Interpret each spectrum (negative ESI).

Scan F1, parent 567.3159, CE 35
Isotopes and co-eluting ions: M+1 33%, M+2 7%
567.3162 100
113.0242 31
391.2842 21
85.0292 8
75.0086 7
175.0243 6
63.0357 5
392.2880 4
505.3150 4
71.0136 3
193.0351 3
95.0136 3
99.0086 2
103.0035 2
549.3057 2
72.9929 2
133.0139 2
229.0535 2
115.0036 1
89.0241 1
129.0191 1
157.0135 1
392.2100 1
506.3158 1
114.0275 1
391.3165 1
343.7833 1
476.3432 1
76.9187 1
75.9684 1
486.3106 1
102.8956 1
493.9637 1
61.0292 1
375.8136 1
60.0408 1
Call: Assigned ions: 391.2842 C24H39O4-, 113.0242 C5H5O3-, 85.0292 C4H5O2-. Tentatively chenodeoxycholoyl-24-O-(beta-glucuronate), CC(CCC(=O)OC1OC(C(=O)O)C(O)C(O)C1O)C1CCC2C3C(O)CC4CC(O)CCC4(C)C3CCC12C or a related isomer (C30H48O10, [M-H]-). Likely class: Steroids and steroid derivatives. Confidence 0.52. It comes off at 7.8 min.
Structure candidates for C30H48O10 [M-H]-, most likely first: chenodeoxycholoyl-24-O-(beta-glucuronate), CC(CCC(=O)OC1OC(C(=O)O)C(O)C(O)C1O)C1CCC2C3C(O)CC4CC(O)CCC4(C)C3CCC12C: 0.24 | deoxycholoyl-24-O-(beta-glucuronate), CC(CCC(=O)OC1OC(C(=O)O)C(O)C(O)C1O)C1CCC2C3CCC4CC(O)CCC4(C)C3CC(O)C12C: 0.10 | hyodeoxycholoyl-24-O-(beta-glucuronate), CC(CCC(=O)OC1OC(C(=O)O)C(O)C(O)C1O)C1CCC2C3CC(O)C4CC(O)CCC4(C)C3CCC12C: 0.08 | hyodeoxycholate 6-O-(beta-glucuronate), CC(CCC(=O)O)C1CCC2C3CC(OC4OC(C(=O)O)C(O)C(O)C4O)C4CC(O)CCC4(C)C3CCC12C: 0.07 | other: 0.51

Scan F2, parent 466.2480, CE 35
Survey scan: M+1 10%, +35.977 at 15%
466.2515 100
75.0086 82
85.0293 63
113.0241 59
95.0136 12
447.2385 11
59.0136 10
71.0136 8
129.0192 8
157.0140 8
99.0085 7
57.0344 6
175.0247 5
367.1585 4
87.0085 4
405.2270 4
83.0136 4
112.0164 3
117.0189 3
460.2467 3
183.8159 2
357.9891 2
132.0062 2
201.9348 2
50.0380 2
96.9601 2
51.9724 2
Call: Tentative formulas, best first: C21H42NO6P2- 0.78. Top candidate: [M-H]- of C21H43NO6P2. Assuming C21H42NO6P2-: fragments: 85.0293 C4H5O2-, 75.0086 C2H3O3-. It comes off at 7.8 min.

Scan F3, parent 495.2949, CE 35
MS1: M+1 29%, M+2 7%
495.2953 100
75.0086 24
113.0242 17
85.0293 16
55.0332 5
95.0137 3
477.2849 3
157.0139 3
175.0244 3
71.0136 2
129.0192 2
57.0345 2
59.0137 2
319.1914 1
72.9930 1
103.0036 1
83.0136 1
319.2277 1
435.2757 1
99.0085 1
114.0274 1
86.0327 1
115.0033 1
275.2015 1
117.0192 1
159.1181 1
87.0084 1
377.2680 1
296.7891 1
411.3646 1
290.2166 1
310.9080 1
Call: Fragment formulas: 477.2849 C27H41O7-, 157.0139 C6H5O5-, 113.0242 C5H5O3-, 95.0137 C5H3O2-, 85.0293 C4H5O2-, 75.0086 C2H3O3-. Tentatively Pregnanediol glucuronide, CC(O)C1CCC2C3CCC4CC(OC5OC(C(=O)O)C(O)C(O)C5O)CCC4(C)C3CCC12C or a related isomer (C27H44O8, [M-H]-). Likely class: Steroids and steroid derivatives. Confidence 0.59. It comes off at 7.7 min.
Structure candidates for C27H44O8 [M-H]-, most likely first: Pregnanediol glucuronide, CC(O)C1CCC2C3CCC4CC(OC5OC(C(=O)O)C(O)C(O)C5O)CCC4(C)C3CCC12C: 0.59 | CCC1CCC2C3CCC4CC(O)(OC5OC(C(=O)O)C(O)C(O)C5O)CCC4(C)C3CCC12C: 0.06 | CC1CC2CC(OC3OC(C(=O)O)C(O)C(O)C3O)CCC2(C)C2CCC3(C)C(CCC3(C)O)C12: 0.06 | CC(O)C1CCC2C3CCC4CC(OC5C(O)OC(C(=O)O)C(O)C5O)CCC4(C)C3CCC12C: 0.03 | other: 0.26

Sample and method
MS platform: Thermo Orbitrap Exploris 480
Run type: pooled QC
This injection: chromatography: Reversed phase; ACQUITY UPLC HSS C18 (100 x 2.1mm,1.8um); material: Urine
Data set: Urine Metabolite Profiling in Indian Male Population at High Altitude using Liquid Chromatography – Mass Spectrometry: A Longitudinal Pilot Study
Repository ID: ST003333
